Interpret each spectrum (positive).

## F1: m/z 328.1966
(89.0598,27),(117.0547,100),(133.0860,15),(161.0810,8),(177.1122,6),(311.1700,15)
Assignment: Fragment formulas: 311.1700 C13H27O8+, 133.0860 C6H13O3+, 117.0547 C5H9O3+, 89.0598 C4H9O2+. Likely COC(=O)COCCOCCOCCOCCOCCO (C13H26O8, [M+NH4]+). Likely class: Carboxylic acids and derivatives. (p = 0.73). Elutes at 3.8 min.
Possible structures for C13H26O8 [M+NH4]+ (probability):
  COC(=O)COCCOCCOCCOCCOCCO, p=0.73
  none of these, p=0.27

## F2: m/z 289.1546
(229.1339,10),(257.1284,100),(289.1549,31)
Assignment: [M+H]+ of C16H20N2O3; best candidate, uncertain: COC(=O)c1ccc(C)cc1C1=NC(C)(C(C)C)C(=O)N1. (p = 0.62). Elutes at 3.7 min.
Possible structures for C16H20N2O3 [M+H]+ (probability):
  COC(=O)c1ccc(C)cc1C1=NC(C)(C(C)C)C(=O)N1, p=0.62
  Imazamethabenz methyl (meta), COC(=O)c1cc(C)ccc1C1=NC(C)(C(C)C)C(=O)N1, p=0.16
  Rollipyrrole, C=CC1=C(C)C(=O)NC1(C=C1NC(=O)C(CC)=C1C)OC, p=0.06
  CCC1=C(C)C(=O)NC1=Cc1[nH]c(C)c(C(=O)OC)c1C, p=0.04
  none of these, p=0.12

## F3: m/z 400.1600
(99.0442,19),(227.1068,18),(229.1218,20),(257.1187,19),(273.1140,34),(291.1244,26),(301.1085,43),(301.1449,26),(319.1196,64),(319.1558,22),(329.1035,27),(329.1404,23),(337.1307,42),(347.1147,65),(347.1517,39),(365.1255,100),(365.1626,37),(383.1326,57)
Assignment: The ion is C18H26NO9+. A better scan would help confirm this. Elutes at 3.7 min.

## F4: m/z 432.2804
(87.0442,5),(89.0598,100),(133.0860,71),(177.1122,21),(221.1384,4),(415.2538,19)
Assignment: Main product ions: 177.1122 C8H17O4+, 133.0860 C6H13O3+, 89.0598 C4H9O2+. Likely Nonaethylene glycol, OCCOCCOCCOCCOCCOCCOCCOCCOCCO (C18H38O10, [M+NH4]+). Likely class: Organooxygen compounds. (p = 0.88). Elutes at 3.9 min.
Possible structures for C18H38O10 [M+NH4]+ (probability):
  Nonaethylene glycol, OCCOCCOCCOCCOCCOCCOCCOCCOCCO, p=0.88
  none of these, p=0.12

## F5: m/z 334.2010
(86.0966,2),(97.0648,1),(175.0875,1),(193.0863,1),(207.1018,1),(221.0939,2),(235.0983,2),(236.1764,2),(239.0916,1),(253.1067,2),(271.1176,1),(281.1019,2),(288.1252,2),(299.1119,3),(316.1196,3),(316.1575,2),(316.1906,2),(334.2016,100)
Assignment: The ion is C19H28NO4+. A better scan would help confirm this. Elutes at 3.8 min.

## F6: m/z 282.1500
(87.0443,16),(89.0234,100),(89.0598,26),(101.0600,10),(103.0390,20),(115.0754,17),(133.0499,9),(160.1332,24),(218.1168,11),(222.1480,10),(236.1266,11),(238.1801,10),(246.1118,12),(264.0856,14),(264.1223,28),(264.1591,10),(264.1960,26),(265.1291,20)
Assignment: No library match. Formula: undetermined. Fragments with one fitting formula: 160.1332 C8H18NO2+, 115.0754 C6H11O2+, 103.0390 C4H7O3+, 89.0598 C4H9O2+, 89.0234 C3H5O3+. Elutes at 3.7 min.

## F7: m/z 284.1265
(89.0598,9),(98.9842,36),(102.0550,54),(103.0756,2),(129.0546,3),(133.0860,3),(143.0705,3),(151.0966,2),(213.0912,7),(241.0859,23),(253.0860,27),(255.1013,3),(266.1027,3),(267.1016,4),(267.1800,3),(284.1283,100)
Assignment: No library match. Formula: undetermined. Fragments with one fitting formula: 143.0705 C7H11O3+, 133.0860 C6H13O3+, 129.0546 C6H9O3+, 102.0550 C4H8NO2+, 89.0598 C4H9O2+. Elutes at 3.6 min.

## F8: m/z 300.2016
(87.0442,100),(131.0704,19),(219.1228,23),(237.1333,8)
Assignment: Main product ions: 237.1333 C10H21O6+, 219.1228 C10H19O5+, 131.0704 C6H11O3+, 87.0442 C4H7O2+. [M+NH4]+ of C12H26O7; best candidate, uncertain: Hexaethylene glycol, OCCOCCOCCOCCOCCOCCO. (p = 0.61). Elutes at 3.7 min.
Possible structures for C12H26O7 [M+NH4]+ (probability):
  Hexaethylene glycol, OCCOCCOCCOCCOCCOCCO, p=0.61
  none of these, p=0.39

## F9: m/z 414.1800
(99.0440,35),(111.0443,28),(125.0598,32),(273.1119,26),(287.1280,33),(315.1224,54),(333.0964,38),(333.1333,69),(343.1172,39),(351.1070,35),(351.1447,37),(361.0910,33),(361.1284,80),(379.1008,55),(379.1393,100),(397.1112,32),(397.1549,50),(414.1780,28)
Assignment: Reads as metal adduct ion. (p = 0.75). Elutes at 3.7 min.

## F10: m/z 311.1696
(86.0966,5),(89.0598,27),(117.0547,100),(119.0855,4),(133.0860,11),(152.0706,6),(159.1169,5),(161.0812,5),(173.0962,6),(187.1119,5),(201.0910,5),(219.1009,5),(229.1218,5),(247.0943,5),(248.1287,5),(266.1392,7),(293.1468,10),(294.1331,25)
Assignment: Main product ions: 133.0860 C6H13O3+, 117.0547 C5H9O3+, 89.0598 C4H9O2+. Tentatively COC(=O)COCCOCCOCCOCCOCCO or a related isomer (C13H26O8, [M+H]+). (p = 0.51). Elutes at 3.8 min.
Possible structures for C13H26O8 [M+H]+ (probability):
  COC(=O)COCCOCCOCCOCCOCCO, p=0.21
  none of these, p=0.79

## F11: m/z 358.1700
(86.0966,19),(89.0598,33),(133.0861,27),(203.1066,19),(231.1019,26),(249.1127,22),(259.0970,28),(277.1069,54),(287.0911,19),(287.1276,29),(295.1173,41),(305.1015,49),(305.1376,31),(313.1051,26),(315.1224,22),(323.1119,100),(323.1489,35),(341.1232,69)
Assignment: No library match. Formula: undetermined. Fragments with one fitting formula: 133.0861 C6H13O3+, 89.0598 C4H9O2+, 86.0966 C5H12N+. Elutes at 3.7 min.

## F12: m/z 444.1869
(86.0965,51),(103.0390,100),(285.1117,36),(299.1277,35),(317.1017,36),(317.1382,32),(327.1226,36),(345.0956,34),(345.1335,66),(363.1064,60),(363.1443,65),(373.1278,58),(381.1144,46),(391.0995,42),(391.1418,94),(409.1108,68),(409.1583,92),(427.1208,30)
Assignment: The ion is C20H30NO10+. A better scan would help confirm this. (p = 0.96). Elutes at 3.8 min.

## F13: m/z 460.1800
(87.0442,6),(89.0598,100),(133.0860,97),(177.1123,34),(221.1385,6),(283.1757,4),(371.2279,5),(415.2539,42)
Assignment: Fragment formulas: 221.1385 C10H21O5+, 177.1123 C8H17O4+, 133.0860 C6H13O3+, 89.0598 C4H9O2+, 87.0442 C4H7O2+. Best ion formula, uncertain: C20H30NO11+. (p = 0.51). Elutes at 3.9 min.
Possible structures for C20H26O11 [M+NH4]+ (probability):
  Yadanziolide B, CC1=CC(=O)C(O)C2(C)C1C(O)C1OC(=O)C(O)C3(O)C4(CO)OCC13C2C(O)C4O, p=0.14
  none of these, p=0.86

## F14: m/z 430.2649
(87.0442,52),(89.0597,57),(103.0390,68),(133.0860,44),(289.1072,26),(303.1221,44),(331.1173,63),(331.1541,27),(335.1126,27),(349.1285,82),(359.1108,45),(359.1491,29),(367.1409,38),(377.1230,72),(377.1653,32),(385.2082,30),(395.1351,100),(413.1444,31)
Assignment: The ion is C18H40NO10+. Some main peaks are unassigned, so the spectrum may be mixed. Elutes at 3.7 min.

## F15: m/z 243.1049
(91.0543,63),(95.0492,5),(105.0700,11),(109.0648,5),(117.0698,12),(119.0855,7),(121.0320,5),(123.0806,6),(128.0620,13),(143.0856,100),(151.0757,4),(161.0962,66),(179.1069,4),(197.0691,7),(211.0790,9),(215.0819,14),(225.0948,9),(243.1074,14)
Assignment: Peaks explained: 161.0962 C11H13O+, 143.0856 C11H11+, 117.0698 C9H9+, 91.0543 C7H7+. Ion C12H19O3S+, likely [M+H]+ of C12H18O3S; structure open. Likely class: Benzene and substituted derivatives. (p = 0.85). Elutes at 3.8 min.

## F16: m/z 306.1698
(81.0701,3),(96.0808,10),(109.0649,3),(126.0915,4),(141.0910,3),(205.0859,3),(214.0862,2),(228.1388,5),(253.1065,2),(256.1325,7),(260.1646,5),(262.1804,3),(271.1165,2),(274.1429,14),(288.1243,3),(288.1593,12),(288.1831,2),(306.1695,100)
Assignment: Peaks explained: 288.1593 C17H22NO3+, 256.1325 C16H18NO2+, 228.1388 C15H18NO+, 96.0808 C6H10N+. Ion C17H24NO4+, likely [M+H]+ of C17H23NO4; structure open. (p = 0.85). Elutes at 3.7 min.

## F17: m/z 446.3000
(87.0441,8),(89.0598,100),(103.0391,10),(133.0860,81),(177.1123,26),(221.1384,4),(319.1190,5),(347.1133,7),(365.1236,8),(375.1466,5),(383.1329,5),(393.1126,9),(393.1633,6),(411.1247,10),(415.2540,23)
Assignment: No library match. Formula: undetermined. Fragments with one fitting formula: 133.0860 C6H13O3+, 103.0391 C4H7O3+, 89.0598 C4H9O2+, 87.0441 C4H7O2+. Elutes at 3.8 min.

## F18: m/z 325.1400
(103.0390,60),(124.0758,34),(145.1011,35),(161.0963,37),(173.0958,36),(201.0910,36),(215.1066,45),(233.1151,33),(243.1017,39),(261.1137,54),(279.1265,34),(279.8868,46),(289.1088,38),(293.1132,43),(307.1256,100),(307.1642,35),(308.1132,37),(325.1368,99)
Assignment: The ion is C15H21N2O6+. A better scan would help confirm this. (p = 0.91). Elutes at 3.8 min.

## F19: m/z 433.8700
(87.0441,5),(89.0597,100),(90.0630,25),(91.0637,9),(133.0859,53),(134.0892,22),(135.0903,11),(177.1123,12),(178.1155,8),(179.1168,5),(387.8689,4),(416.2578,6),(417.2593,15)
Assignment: Reads as inorganic or metal-containing ion. A better scan would help confirm this. (p = 0.78). Elutes at 3.8 min.

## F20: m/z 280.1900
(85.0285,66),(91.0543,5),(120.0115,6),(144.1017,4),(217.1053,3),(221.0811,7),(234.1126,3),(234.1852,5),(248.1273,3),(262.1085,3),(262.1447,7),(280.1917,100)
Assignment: Fragments: 234.1852 C15H24NO+, 91.0543 C7H7+, 85.0285 C4H5O2+. Best ion formula, uncertain: C16H26NO3+. (p = 0.55). Elutes at 3.7 min.

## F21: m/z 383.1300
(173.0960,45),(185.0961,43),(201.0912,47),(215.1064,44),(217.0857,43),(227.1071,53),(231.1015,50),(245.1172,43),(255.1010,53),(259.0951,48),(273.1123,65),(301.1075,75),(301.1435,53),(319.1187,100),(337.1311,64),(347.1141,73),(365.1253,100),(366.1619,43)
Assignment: Reads as calcium adduct ion (CaC18H28O4Cl+). (p = 0.62). Elutes at 3.8 min.

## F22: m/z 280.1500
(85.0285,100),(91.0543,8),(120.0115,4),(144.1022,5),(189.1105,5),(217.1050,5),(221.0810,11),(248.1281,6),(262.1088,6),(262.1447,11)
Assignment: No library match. Formula: undetermined. Fragments with one fitting formula: 144.1022 C7H14NO2+, 85.0285 C4H5O2+. Elutes at 3.7 min.

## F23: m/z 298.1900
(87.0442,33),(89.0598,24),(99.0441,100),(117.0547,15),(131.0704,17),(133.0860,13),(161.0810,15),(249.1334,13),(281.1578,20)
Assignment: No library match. Formula: undetermined. Fragments with one fitting formula: 133.0860 C6H13O3+, 89.0598 C4H9O2+, 87.0442 C4H7O2+. Elutes at 3.8 min.

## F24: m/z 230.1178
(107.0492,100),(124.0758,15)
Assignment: Assigned ions: 124.0758 C7H10NO+, 107.0492 C7H7O+. Best ion formula, uncertain: C14H16NO2+. (p = 0.84). Elutes at 3.7 min.

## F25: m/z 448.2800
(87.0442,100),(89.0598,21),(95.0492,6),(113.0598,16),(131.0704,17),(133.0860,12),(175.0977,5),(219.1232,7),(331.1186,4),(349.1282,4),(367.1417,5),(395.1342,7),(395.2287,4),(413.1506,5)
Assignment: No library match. Formula: undetermined. Fragments with one fitting formula: 133.0860 C6H13O3+, 131.0704 C6H11O3+, 113.0598 C6H9O2+, 89.0598 C4H9O2+, 87.0442 C4H7O2+. Elutes at 3.6 min.

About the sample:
Source given for the study: environmental samples
Acquired on: Q Exactive
Material: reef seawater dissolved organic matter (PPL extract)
Setting: coral reef, Moorea
Extract: solid-phase extraction (PPL)
Data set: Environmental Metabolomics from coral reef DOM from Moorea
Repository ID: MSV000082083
